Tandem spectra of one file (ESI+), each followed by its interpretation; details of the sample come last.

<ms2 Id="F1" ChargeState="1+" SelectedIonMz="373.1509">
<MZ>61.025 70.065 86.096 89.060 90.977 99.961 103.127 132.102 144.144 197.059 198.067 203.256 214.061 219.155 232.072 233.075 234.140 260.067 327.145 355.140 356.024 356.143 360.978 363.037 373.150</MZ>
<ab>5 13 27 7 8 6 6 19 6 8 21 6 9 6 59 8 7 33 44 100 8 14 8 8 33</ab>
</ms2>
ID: Ion C18H21N4O5+, likely [M+H]+ of C18H20N4O5; structure open. Estimated probability 0.75. Elutes at 3.4 min.
Peak assignments: m/z 70.065 C4H8N+; m/z 86.096 C5H12N+; m/z 132.102 C6H14NO2+; m/z 198.067 C11H8N3O+; m/z 214.061 C11H8N3O2+; m/z 232.072 C11H10N3O3+; m/z 260.067 C12H10N3O4+; m/z 327.145 C17H19N4O3+ loss of CH2O2; m/z 355.140 C18H19N4O4+ loss of H2O; m/z 373.150 C18H21N4O5+ (precursor)

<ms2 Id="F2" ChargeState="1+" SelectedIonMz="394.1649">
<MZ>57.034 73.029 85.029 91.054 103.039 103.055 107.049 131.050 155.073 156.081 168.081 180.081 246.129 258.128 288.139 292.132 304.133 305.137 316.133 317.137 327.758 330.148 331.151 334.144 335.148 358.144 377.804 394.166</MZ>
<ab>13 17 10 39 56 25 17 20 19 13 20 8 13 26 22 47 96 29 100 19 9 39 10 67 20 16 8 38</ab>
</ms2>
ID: Ion C23H24NO5+, likely [M+H]+ of C23H23NO5; structure open. Estimated probability 0.74. Elutes at 4.0 min.
Peak assignments: m/z 57.034 C3H5O+; m/z 73.029 C3H5O2+; m/z 85.029 C4H5O2+; m/z 91.054 C7H7+; m/z 103.039 C4H7O3+; m/z 103.055 C8H7+; m/z 107.049 C7H7O+; m/z 131.050 C9H7O+; m/z 155.073 C11H9N+•; m/z 156.081 C11H10N+; m/z 168.081 C12H10N+; m/z 180.081 C13H10N+; m/z 246.129 C18H16N+; m/z 258.128 C19H16N+; m/z 288.139 C20H18NO+; m/z 292.132 C19H18NO2+; m/z 304.133 C20H18NO2+ loss of C3H6O3; m/z 316.133 C21H18NO2+ loss of C2H6O3; m/z 330.148 C22H20NO2+ loss of CH2O2 + H2O; m/z 334.144 C21H20NO3+ loss of C2H4O2; m/z 358.144 C23H20NO3+ loss of 2 H2O; m/z 394.166 C23H24NO5+ (precursor)

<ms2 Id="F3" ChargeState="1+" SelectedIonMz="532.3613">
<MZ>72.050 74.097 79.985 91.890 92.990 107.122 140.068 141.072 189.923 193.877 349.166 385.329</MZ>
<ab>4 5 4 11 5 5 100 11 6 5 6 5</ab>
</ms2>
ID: Best ion formula, uncertain: C29H51NNaO6+. Estimated probability 0.68. Elutes at 5.0 min.
Peak assignments: m/z 74.097 C4H12N+; m/z 140.068 C5H11NNaO2+

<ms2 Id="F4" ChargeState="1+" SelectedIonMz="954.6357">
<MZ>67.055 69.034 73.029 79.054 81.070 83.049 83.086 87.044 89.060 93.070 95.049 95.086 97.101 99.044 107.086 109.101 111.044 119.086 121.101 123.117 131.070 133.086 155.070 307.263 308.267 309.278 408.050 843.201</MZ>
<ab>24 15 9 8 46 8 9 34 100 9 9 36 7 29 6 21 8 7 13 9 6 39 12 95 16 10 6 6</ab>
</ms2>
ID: Best ion formula, uncertain: C48H92NO17+. Estimated probability 0.56. Elutes at 6.4 min.
Peak assignments: m/z 67.055 C5H7+; m/z 69.034 C4H5O+; m/z 73.029 C3H5O2+; m/z 79.054 C6H7+; m/z 81.070 C6H9+; m/z 83.049 C5H7O+; m/z 83.086 C6H11+; m/z 87.044 C4H7O2+; m/z 89.060 C4H9O2+; m/z 93.070 C7H9+; m/z 95.049 C6H7O+; m/z 95.086 C7H11+; m/z 97.101 C7H13+; m/z 99.044 C5H7O2+; m/z 107.086 C8H11+; m/z 109.101 C8H13+; m/z 111.044 C6H7O2+; m/z 119.086 C9H11+; m/z 121.101 C9H13+; m/z 123.117 C9H15+; m/z 131.070 C6H11O3+; m/z 133.086 C6H13O3+; m/z 155.070 C8H11O3+; m/z 307.263 C20H35O2+; m/z 309.278 C20H37O2+

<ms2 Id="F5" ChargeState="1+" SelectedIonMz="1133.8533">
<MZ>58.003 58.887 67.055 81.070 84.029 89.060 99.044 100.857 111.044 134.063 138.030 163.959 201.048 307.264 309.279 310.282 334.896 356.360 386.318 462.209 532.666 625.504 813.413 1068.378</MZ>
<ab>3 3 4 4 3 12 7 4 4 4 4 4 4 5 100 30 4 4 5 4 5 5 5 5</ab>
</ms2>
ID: By mass alone: 99.044 C5H7O2+, 89.060 C4H9O2+. No confident formula. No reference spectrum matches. Elutes at 8.0 min.

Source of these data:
Organism: Lactobacillus rhamnosus
MS platform: Q Exactive
Preparation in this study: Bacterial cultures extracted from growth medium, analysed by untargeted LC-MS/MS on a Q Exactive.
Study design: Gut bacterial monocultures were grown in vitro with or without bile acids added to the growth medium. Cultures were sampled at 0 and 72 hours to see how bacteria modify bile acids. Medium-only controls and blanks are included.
Sample: treatment: bile acids added; time: 72 h; strain: G000195375 | Lacticaseibacillus rhamnosus ATCC 8530; material: bacterial culture
Dataset: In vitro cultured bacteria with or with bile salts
